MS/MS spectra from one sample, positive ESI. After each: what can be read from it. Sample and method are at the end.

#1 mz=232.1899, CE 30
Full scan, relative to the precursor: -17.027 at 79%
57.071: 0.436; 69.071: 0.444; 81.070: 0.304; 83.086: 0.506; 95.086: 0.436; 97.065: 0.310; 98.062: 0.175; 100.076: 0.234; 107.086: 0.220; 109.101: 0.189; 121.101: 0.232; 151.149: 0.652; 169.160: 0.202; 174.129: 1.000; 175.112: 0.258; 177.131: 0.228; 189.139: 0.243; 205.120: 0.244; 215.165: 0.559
Losses from the precursor: NH3 to 215.165. By mass alone: 100.076 C5H10NO+, 83.086 C6H11+. tR 13.1 min.

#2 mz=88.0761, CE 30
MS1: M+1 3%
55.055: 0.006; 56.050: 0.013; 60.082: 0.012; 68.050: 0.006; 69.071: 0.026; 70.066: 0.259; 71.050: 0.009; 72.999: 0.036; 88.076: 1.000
The ion is C4H10NO+. Confidence 0.92. tR 13.1 min.
Assigned peaks: m/z 56.050 C3H6N+ (CH4O lost); m/z 60.082 C3H10N+ (CO lost); m/z 70.066 C4H8N+ (H2O lost); m/z 88.076 C4H10NO+ (precursor)
Ranked candidates: Diethanolamine, OCCNCCO as [M+H-H2O]+ (0.28); 1,2-dimethylaziridin-2-ol, CN1CC1(C)O as [M+H]+ (0.05); 2-(1-Aziridinyl)ethanol, OCCN1CC1 as [M+H]+ (0.04); something else (0.63)

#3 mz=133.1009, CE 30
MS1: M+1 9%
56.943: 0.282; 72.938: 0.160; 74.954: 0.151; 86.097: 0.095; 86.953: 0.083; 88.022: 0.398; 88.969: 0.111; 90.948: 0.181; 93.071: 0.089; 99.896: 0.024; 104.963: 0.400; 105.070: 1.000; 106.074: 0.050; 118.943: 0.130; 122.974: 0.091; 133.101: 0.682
The ion is C10H13+. Much of the strong signal is not assigned to this ion. tR 13.1 min.

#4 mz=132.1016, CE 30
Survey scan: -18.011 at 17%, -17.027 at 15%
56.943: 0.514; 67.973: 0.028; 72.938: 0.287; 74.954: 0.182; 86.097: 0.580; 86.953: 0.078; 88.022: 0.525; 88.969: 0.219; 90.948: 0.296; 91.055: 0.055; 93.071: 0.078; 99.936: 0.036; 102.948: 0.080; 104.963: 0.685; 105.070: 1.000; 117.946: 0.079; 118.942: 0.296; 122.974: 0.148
The ion is C6H14NO2+. Much of the strong signal is not assigned to this ion. tR 13.1 min.

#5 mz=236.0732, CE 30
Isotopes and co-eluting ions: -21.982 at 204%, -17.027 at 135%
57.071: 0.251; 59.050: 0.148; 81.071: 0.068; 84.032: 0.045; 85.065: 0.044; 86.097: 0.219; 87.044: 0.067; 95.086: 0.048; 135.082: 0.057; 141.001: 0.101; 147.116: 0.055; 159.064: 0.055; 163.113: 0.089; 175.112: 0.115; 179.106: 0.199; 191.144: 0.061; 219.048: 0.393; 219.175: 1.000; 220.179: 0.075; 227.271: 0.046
Tentative composition C12H14NO2S+. tR 13.1 min.

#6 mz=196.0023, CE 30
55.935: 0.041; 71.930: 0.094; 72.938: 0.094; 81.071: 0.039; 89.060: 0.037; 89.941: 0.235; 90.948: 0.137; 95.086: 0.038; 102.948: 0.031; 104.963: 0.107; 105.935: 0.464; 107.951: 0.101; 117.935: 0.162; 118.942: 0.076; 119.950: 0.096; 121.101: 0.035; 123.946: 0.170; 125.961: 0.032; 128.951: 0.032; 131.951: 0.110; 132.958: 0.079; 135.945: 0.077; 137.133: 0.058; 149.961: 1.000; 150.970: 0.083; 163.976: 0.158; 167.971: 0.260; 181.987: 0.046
Reads as inorganic or metal-containing ion. Confidence 0.80. tR 13.1 min.

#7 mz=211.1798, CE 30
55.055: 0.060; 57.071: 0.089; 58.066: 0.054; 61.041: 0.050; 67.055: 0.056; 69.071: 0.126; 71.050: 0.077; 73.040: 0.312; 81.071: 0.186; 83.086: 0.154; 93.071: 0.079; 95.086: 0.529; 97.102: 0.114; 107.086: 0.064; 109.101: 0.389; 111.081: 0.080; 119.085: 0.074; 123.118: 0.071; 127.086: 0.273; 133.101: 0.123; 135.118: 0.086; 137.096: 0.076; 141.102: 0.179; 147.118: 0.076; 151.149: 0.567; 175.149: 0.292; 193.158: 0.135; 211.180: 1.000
Ion C12H23N2O+, likely [M+H]+ of C12H22N2O; structure open. Confidence 0.81. tR 13.1 min.
Assigned peaks: m/z 55.055 C4H7+ (C8H16N2O lost); m/z 57.071 C4H9+ (C8H14N2O lost); m/z 58.066 C3H8N+ (C9H15NO lost); m/z 67.055 C5H7+ (C7H16N2O lost); m/z 69.071 C5H9+ (C7H14N2O lost); m/z 71.050 C4H7O+ (C8H16N2 lost); m/z 73.040 C2H5N2O+ (C10H18 lost); m/z 81.071 C6H9+ (C6H14N2O lost); m/z 83.086 C6H11+ (C6H12N2O lost); m/z 93.071 C7H9+ (C5H14N2O lost); m/z 95.086 C7H11+ (C5H12N2O lost); m/z 97.102 C7H13+ (C5H10N2O lost); m/z 107.086 C8H11+ (C4H12N2O lost); m/z 109.101 C8H13+ (C4H10N2O lost); m/z 111.081 C7H11O+ (C5H12N2 lost); m/z 119.085 C9H11+ (C3H12N2O lost); m/z 123.118 C9H15+ (C3H8N2O lost); m/z 127.086 C6H11N2O+ (C6H12 lost); m/z 133.101 C10H13+ (C2H10N2O lost); m/z 135.118 C10H15+ (C2H8N2O lost); m/z 137.096 C9H13O+ (C3H10N2 lost); m/z 141.102 C7H13N2O+ (C5H10 lost); m/z 147.118 C11H15+ (CH8N2O lost); m/z 151.149 C11H19+ (CH4N2O lost); m/z 211.180 C12H23N2O+ (precursor)

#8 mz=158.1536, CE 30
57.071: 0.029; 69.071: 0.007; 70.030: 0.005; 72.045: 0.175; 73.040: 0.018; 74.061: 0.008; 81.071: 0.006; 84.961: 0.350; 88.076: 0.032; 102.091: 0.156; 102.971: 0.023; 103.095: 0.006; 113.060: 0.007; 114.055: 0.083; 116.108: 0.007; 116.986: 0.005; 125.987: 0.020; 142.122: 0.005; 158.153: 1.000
Ion C9H20NO+, likely [M+H]+ of C9H19NO; structure open. tR 13.1 min.

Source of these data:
Organism or sample type: Homo sapiens
Acquired on: Agilent 6545 QTOF
Strain: MDA-MB-231
Material: breast cancer cells
Genotype: control (empty vector)
Extract: 80% methanol
This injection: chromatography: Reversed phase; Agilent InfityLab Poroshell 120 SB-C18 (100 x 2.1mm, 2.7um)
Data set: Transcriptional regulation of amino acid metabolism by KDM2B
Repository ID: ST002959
